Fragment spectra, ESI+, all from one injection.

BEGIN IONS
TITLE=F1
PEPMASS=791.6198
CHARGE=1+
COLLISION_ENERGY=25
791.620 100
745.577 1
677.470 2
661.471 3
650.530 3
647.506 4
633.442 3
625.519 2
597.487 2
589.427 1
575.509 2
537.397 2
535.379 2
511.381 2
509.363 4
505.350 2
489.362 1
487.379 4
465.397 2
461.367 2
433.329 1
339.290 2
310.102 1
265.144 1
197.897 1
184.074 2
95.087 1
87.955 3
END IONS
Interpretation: Fragments with one fitting formula: 95.087 C7H11+. Formula: undetermined. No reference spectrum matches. Retention time: 14.7 min.

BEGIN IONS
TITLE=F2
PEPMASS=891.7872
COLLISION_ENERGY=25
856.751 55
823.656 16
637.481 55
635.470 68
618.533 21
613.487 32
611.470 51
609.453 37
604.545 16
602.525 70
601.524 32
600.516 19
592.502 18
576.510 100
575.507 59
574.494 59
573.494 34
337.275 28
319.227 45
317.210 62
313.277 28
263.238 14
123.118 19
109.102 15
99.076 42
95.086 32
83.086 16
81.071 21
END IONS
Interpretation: The ion is C55H104NO7+. The selected precursor is its M+1 isotope peak. Retention time: 14.7 min.

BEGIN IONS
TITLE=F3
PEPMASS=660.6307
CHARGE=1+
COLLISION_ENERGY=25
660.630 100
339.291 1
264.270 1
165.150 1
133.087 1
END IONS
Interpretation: Probably Cer 41:0;O2, C41H83NO3, as [M+Na]+. This ion alone may not settle the call. Confidence 0.76. Retention time: 14.7 min.
Fragment ions: 660.630: precursor; 339.291: C21H39O3+; 264.270: C18H34N+

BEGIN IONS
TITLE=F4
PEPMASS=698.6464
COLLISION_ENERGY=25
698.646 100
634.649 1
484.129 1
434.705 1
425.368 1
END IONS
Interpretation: The ion is C44H85NNaO3+. This ion alone may not settle the call. Retention time: 14.8 min.

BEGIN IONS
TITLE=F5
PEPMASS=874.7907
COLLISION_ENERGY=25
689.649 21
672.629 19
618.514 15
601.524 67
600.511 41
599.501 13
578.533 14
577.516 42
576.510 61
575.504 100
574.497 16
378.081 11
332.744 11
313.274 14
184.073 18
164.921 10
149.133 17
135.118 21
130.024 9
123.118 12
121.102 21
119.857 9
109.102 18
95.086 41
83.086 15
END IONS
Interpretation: The ion is C55H104NO6+. Retention time: 14.8 min.

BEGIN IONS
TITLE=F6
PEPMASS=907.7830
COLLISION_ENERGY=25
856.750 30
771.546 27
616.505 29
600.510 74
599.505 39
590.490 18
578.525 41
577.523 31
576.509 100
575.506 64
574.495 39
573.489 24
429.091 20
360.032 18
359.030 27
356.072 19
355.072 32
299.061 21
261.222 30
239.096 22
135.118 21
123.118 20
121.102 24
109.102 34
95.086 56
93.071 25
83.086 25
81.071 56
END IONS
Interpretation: The ion is C55H104NO8+. The selected precursor is its M+1 isotope peak. Retention time: 14.9 min.

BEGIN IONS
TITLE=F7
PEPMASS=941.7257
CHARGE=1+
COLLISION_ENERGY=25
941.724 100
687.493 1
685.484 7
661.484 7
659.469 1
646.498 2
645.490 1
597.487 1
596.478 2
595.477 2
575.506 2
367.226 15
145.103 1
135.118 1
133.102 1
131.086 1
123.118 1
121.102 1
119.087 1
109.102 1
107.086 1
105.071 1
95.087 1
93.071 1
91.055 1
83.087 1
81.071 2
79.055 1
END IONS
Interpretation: Fragments with one fitting formula: 135.118 C10H15+, 133.102 C10H13+, 121.102 C9H13+, 119.087 C9H11+, 109.102 C8H13+, 95.087 C7H11+, 93.071 C7H9+, 81.071 C6H9+. Formula: undetermined. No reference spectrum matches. Retention time: 14.9 min.

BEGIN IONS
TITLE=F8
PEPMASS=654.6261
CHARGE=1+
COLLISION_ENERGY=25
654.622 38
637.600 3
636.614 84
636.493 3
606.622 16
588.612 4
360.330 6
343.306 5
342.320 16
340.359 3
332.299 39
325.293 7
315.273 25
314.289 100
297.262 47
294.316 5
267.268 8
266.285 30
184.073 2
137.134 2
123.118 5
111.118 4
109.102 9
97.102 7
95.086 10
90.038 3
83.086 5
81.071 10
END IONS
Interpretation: Fragments with one fitting formula: 109.102 C8H13+, 97.102 C7H13+, 95.086 C7H11+, 83.086 C6H11+, 81.071 C6H9+. Formula: undetermined. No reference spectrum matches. Retention time: 15.0 min.

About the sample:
Instrument: Thermo Q Exactive Plus Orbitrap
Study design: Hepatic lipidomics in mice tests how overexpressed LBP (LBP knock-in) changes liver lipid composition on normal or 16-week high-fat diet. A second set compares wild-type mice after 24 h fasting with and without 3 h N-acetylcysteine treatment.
Run type: pooled QC
Method: positive mode, reversed phase C18
Sample: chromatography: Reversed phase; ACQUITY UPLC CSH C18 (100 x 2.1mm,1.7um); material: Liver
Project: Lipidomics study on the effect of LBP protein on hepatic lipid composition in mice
